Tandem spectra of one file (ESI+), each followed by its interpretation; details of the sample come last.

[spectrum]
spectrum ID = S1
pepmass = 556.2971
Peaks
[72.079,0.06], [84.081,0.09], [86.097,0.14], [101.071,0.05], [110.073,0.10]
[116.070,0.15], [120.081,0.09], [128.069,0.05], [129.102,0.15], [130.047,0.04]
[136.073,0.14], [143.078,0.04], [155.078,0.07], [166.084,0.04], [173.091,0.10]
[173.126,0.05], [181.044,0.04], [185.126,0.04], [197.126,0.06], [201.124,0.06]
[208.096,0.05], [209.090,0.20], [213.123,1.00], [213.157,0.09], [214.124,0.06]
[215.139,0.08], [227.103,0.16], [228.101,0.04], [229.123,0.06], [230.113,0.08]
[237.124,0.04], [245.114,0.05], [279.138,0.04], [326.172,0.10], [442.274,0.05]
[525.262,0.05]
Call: Likely formula C25H41N5O9 ([M+H]+, ion C25H42N5O9+). A better scan would help confirm this. Retention time: 3.7 min.
Chance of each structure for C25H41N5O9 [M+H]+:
  CC(=O)NC(C(=O)NC(C(=O)NC(C(=O)N1CCCC1C(=O)N1CCCC1C(=O)O)C(C)C)C(C)O)C(C)O (in silico), p=0.17
  not listed, p=0.83
Annotated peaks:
  84.081 C5H10N+
  86.097 C5H12N+
  101.071 C4H9N2O+
  116.070 C5H10NO2+
  120.081 C8H10N+
  129.102 C6H13N2O+
  173.091 C7H13N2O3+
  201.124 C9H17N2O3+
  208.096 C11H14NO3+
  209.090 C8H11N5O2+•
  213.123 C10H17N2O3+
  215.139 C10H19N2O3+
  227.103 C10H15N2O4+
  228.101 C14H14NO2+
  229.123 C15H17O2+
  230.113 C9H16N3O4+
  245.114 C10H17N2O5+
  279.138 C19H19O2+
  326.172 C17H26O6+•

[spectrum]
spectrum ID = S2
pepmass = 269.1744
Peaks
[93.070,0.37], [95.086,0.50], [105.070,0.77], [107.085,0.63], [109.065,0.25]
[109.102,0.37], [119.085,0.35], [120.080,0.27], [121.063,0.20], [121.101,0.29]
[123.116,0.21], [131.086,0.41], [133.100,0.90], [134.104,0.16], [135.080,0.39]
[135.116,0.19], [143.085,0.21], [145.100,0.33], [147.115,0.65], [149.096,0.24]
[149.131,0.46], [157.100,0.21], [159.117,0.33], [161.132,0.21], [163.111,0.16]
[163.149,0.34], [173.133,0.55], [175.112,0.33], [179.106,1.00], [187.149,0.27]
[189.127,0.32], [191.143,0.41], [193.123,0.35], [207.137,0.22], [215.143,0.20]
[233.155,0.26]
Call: Losses from the precursor: 3 H2O to 215.143, C6H10O4 to 123.116. Fragments with one fitting formula: 163.111 C11H15O+, 161.132 C12H17+, 149.096 C10H13O+, 135.116 C10H15+, 135.080 C9H11O+, 121.101 C9H13+, 119.085 C9H11+, 109.102 C8H13+, 109.065 C7H9O+, 107.085 C8H11+, 105.070 C8H9+, 95.086 C7H11+. Retention time: 3.5 min.

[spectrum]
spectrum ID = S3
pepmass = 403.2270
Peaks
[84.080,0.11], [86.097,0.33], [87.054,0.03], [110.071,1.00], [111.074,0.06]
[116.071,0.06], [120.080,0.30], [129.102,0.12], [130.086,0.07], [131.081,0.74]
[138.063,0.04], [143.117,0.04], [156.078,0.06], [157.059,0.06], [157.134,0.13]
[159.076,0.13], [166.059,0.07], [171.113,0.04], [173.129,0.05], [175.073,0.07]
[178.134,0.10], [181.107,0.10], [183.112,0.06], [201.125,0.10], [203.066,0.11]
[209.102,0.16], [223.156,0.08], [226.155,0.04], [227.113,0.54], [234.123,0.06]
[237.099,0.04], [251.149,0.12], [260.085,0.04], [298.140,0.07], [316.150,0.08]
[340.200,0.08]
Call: Fragments with one fitting formula: 159.076 C6H11N2O3+, 157.134 C8H17N2O+, 131.081 C5H11N2O2+, 130.086 C6H12NO2+, 129.102 C6H13N2O+, 116.071 C5H10NO2+, 110.071 C5H8N3+, 86.097 C5H12N+, 84.080 C5H10N+. Often a marker: 110.071 (histidine immonium), 86.097 (leucine or isoleucine immonium); isomers are possible. Retention time: 3.5 min.

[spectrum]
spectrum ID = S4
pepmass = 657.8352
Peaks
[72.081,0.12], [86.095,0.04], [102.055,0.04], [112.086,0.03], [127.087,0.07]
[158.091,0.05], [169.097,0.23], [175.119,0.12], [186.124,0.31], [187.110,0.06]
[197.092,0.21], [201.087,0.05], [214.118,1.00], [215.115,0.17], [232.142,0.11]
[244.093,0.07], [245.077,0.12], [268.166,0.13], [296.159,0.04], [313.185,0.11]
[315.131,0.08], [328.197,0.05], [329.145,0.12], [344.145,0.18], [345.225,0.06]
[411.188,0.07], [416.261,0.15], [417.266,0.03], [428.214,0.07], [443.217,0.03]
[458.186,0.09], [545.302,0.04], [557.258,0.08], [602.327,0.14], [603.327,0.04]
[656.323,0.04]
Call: Fragments with one fitting formula: 169.097 C8H13N2O2+, 127.087 C6H11N2O+, 72.081 C4H10N+. Retention time: 3.6 min.

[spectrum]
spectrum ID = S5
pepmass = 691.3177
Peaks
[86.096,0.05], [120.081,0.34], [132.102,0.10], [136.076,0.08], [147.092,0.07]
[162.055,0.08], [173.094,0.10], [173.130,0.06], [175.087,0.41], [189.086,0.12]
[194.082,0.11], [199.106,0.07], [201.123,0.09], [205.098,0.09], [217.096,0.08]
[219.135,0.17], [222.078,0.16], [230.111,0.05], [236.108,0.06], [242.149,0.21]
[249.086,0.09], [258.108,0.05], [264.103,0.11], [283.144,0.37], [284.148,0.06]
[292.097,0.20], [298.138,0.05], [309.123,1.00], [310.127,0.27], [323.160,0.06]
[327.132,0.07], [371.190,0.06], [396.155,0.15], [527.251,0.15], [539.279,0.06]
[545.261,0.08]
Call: Tentative composition C33H47N4O12+. Retention time: 3.7 min.
Annotated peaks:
  86.096 C5H12N+
  120.081 C8H10N+
  132.102 C6H14NO2+
  136.076 C8H10NO+
  147.092 C9H11N2+
  162.055 C9H8NO2+
  175.087 C10H11N2O+
  189.086 C7H13N2O4+
  194.082 C10H12NO3+
  201.123 C9H17N2O3+
  205.098 C11H13N2O2+
  219.135 C9H19N2O4+
  242.149 C11H20N3O3+
  249.086 C12H13N2O4+
  258.108 C10H16N3O5+
  283.144 C17H19N2O2+
  292.097 C18H14NO3+
  309.123 C18H17N2O3+
  323.160 C16H23N2O5+
  396.155 C21H22N3O5+
  545.261 C27H37N4O8+

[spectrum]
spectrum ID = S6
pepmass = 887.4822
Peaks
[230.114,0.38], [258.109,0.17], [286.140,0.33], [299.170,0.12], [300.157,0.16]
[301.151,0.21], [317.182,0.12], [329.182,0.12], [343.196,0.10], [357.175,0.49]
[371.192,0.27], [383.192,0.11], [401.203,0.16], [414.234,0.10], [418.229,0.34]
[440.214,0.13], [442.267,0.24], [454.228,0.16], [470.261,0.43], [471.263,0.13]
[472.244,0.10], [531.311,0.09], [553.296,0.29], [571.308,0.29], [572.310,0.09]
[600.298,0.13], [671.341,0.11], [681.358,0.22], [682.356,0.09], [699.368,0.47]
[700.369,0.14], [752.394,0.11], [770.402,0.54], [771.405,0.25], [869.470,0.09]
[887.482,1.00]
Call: Tentative composition C38H67N10O14+. Retention time: 3.7 min.
Annotated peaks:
  300.157 C14H18N7O+
  317.182 C13H25N4O5+
  770.402 C33H56N9O12+
  869.470 C38H65N10O13+ (loss of H2O)
  887.482 precursor

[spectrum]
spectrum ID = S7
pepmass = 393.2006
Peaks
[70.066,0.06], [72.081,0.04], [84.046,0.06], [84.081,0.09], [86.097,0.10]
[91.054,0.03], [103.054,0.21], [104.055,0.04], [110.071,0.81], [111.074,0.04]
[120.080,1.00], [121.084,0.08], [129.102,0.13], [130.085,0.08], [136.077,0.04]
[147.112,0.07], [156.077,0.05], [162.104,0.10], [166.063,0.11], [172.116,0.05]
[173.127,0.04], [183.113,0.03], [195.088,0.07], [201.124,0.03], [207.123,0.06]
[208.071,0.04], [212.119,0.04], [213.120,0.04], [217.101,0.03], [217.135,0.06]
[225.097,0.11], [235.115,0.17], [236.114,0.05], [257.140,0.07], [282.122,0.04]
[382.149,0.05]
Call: Ranked ion formulas (unconfirmed): C19H26N6NaO2+ (69% of fragment height). If right, neutral C19H26N6O2, [M+Na]+. Under C19H26N6NaO2+: main product ions: 257.140 C14H17N4O+, 236.114 C10H14N5O2+, 207.123 C10H15N4O+, 166.063 C10H9NNa+, 156.077 C6H10N3O2+, 147.112 C6H15N2O2+, 129.102 C6H13N2O+, 120.080 C8H10N+, 110.071 C5H8N3+, 103.054 C8H7+, 86.097 C5H12N+, 84.081 C5H10N+. Retention time: 3.7 min.

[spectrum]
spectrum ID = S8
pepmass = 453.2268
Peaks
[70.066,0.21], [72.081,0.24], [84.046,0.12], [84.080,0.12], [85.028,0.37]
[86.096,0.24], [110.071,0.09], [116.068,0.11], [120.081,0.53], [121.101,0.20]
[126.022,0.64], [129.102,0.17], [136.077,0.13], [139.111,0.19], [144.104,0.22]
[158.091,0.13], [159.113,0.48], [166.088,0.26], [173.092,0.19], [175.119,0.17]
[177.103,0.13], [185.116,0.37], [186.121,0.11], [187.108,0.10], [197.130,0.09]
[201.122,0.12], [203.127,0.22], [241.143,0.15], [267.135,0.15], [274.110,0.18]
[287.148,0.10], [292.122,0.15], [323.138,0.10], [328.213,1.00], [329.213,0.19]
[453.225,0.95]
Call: Likely formula C19H36N2O8S ([M+H]+, ion C19H37N2O8S+). A better scan would help confirm this. Retention time: 3.6 min.
Chance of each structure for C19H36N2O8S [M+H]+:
  C[N+](C)(C)CC(CC(=O)[O-])OC(=O)CCCCCCCCC(=O)NCCS(=O)(=O)O (in silico), p=0.15
  not listed, p=0.85
Annotated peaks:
  70.066 C4H8N+
  72.081 C4H10N+
  84.080 C5H10N+
  85.028 C4H5O2+
  86.096 C5H12N+
  120.081 C8H10N+
  121.101 C9H13+
  126.022 C2H8NO3S+
  129.102 C6H13N2O+
  139.111 C9H15O+
  159.113 C7H15N2O2+
  173.092 C7H13N2O3+
  177.103 C10H13N2O+
  187.108 C8H15N2O3+
  203.127 C10H19O4+
  241.143 C13H21O4+
  274.110 C12H20NO4S+
  287.148 C14H23O6+
  292.122 C12H22NO5S+
  453.225 precursor

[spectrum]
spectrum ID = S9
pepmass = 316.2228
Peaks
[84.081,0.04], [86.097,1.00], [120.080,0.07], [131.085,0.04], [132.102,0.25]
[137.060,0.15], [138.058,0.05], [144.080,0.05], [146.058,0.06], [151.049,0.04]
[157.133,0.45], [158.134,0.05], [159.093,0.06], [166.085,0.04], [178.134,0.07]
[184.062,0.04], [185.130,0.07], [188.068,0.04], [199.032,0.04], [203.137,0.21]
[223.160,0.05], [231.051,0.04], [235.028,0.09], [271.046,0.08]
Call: Tentative composition C15H30N3O4+. A better scan would help confirm this. Retention time: 3.7 min.
Annotated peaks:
  84.081 C5H10N+
  86.097 C5H12N+
  132.102 C6H14NO2+
  137.060 C8H9O2+
  144.080 C10H10N+
  151.049 C7H7N2O2+
  157.133 C8H17N2O+

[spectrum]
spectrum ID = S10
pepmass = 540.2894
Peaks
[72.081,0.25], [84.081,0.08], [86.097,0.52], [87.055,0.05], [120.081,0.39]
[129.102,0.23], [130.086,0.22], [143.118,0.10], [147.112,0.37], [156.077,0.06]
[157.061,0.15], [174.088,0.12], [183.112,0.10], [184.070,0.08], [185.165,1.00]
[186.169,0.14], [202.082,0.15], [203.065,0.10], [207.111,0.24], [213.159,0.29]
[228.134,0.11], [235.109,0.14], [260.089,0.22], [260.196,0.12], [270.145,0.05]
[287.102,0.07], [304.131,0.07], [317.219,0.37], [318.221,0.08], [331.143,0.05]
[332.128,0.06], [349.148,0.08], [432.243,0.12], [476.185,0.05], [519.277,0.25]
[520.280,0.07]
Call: Fragments with one fitting formula: 157.061 C6H9N2O3+, 156.077 C6H10N3O2+, 143.118 C7H15N2O+, 130.086 C6H12NO2+, 120.081 C8H10N+, 87.055 C3H7N2O+, 86.097 C5H12N+, 84.081 C5H10N+, 72.081 C4H10N+. Often a marker: 120.081 (phenylalanine immonium), 86.097 (leucine or isoleucine immonium); isomers are possible. Retention time: 3.6 min.

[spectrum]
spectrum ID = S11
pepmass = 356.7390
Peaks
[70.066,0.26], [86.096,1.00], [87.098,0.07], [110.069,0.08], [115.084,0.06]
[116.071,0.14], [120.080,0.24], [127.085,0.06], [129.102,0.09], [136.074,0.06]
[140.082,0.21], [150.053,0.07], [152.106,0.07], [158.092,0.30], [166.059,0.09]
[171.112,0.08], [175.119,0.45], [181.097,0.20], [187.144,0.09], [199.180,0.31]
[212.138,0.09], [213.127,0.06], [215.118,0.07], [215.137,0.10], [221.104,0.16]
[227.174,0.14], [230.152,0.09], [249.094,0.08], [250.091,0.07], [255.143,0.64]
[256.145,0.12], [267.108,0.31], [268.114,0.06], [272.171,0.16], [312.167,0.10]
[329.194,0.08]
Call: Fragments with one fitting formula: 129.102 C6H13N2O+, 120.080 C8H10N+, 116.071 C5H10NO2+, 86.096 C5H12N+. Often a marker: 120.080 (phenylalanine immonium), 86.096 (leucine or isoleucine immonium); isomers are possible. Retention time: 3.5 min.

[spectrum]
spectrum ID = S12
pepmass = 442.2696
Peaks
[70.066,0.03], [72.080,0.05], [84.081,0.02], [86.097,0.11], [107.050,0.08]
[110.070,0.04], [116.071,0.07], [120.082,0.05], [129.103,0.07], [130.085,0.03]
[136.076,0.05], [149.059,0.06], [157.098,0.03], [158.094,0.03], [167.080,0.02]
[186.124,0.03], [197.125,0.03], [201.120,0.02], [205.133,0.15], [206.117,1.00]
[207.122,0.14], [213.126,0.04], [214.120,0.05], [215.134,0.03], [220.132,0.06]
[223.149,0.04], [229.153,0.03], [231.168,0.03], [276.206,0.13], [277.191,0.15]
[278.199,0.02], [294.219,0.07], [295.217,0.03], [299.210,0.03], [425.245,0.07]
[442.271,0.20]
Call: Likely formula C25H35N3O4 ([M+H]+, ion C25H36N3O4+). Likely class: Phenols. Retention time: 3.6 min.
Chance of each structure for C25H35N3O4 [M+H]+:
  NCCCCN(CCCNC(=O)CCc1ccc(O)cc1)C(=O)CCc1ccc(O)cc1 (in silico), p=0.11
  O=C(CCc1ccc(O)cc1)NCCCCNCCCNC(=O)CCc1ccc(O)cc1 (in silico), p=0.05
  not listed, p=0.84
Annotated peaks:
  72.080 C4H10N+
  86.097 C5H12N+
  107.050 C7H7O+
  116.071 C5H10NO2+
  136.076 C8H10NO+
  149.059 C9H9O2+
  205.133 C12H17N2O+
  206.117 C12H16NO2+
  277.191 C16H25N2O2+
  442.271 precursor

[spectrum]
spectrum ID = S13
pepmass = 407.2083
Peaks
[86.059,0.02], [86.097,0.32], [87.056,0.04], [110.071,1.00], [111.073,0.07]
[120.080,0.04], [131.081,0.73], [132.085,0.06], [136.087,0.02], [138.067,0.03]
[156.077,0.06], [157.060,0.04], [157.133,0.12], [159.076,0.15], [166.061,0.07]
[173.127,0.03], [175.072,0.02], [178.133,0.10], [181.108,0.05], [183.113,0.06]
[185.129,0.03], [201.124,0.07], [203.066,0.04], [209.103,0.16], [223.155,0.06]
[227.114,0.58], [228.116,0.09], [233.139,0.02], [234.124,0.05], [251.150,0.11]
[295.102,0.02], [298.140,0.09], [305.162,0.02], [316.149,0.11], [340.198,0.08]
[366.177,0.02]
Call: Fragments with one fitting formula: 159.076 C6H11N2O3+, 157.133 C8H17N2O+, 131.081 C5H11N2O2+, 110.071 C5H8N3+, 86.097 C5H12N+. Often a marker: 110.071 (histidine immonium), 86.097 (leucine or isoleucine immonium); isomers are possible. Retention time: 3.5 min.

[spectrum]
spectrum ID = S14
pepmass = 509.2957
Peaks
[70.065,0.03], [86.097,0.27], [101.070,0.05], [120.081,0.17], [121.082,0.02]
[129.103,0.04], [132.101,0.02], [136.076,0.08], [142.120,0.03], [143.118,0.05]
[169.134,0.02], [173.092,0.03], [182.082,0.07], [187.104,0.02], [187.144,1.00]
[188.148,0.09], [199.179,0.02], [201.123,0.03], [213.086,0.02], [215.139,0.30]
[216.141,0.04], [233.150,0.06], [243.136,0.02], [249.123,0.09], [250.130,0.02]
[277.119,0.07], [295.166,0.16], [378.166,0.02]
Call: Likely formula C25H40N4O7 ([M+H]+, ion C25H41N4O7+). Retention time: 3.7 min.
Annotated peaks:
  86.097 C5H12N+
  101.070 C4H9N2O+
  120.081 C8H10N+
  136.076 C8H10NO+
  143.118 C7H15N2O+
  187.144 C9H19N2O2+
  215.139 C10H19N2O3+
  233.150 C10H21N2O4+
  249.123 C13H17N2O3+
  277.119 C14H17N2O4+
  295.166 C15H23N2O4+

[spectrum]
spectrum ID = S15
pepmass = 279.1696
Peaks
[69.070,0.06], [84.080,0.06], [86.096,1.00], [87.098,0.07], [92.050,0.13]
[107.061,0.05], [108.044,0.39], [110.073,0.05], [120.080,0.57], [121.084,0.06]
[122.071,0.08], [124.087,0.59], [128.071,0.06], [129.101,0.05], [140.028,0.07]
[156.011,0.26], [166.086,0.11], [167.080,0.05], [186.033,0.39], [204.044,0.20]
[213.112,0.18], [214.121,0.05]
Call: Tentatively H-Ile-Phe, CCC(C)C(N)C(=O)NC(Cc1ccccc1)C(=O)O or a related isomer (C15H22N2O3, [M+H]+). Likely class: Carboxylic acids and derivatives. Retention time: 3.5 min.
Chance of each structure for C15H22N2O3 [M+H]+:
  H-Ile-Phe, CCC(C)C(N)C(=O)NC(Cc1ccccc1)C(=O)O, p=0.27
  H-Leu-Phe-OH, CC(C)CC(N)C(=O)NC(Cc1ccccc1)C(=O)O, p=0.07
  not listed, p=0.66
Annotated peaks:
  69.070 C5H9+
  84.080 C5H10N+
  86.096 C5H12N+
  92.050 C6H6N+
  107.061 C6H7N2+
  108.044 C6H6NO+
  120.080 C8H10N+
  128.071 C6H10NO2+
  129.101 C6H13N2O+
  166.086 C9H12NO2+
  167.080 C8H11N2O2+

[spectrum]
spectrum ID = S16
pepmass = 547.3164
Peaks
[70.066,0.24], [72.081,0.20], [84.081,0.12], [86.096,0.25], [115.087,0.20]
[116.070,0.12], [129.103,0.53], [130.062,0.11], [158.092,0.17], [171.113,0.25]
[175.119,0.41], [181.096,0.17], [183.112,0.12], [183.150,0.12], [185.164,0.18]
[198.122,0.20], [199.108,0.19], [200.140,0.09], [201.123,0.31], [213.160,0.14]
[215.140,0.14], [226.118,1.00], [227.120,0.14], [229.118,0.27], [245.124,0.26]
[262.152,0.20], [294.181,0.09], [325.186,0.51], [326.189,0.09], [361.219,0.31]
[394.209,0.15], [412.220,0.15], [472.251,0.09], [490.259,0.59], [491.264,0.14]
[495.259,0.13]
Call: Fragments with one fitting formula: 171.113 C8H15N2O2+, 158.092 C6H12N3O2+, 129.103 C6H13N2O+, 115.087 C5H11N2O+, 86.096 C5H12N+, 84.081 C5H10N+. Often a marker: 86.096 (leucine or isoleucine immonium); isomers are possible. Retention time: 3.7 min.

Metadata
Organism or sample type: Acinonyx jubatus
Instrument: maXis
Preparation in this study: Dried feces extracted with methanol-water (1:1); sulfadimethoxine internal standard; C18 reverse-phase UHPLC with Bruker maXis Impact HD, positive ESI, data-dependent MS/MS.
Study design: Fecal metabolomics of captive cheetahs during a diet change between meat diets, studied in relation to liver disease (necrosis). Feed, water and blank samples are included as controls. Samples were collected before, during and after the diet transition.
Treatment: diet change to new meat diet
Method: C18 positive ESI maXis
Material: feces
Time: Pre-transition
Health: healthy
Data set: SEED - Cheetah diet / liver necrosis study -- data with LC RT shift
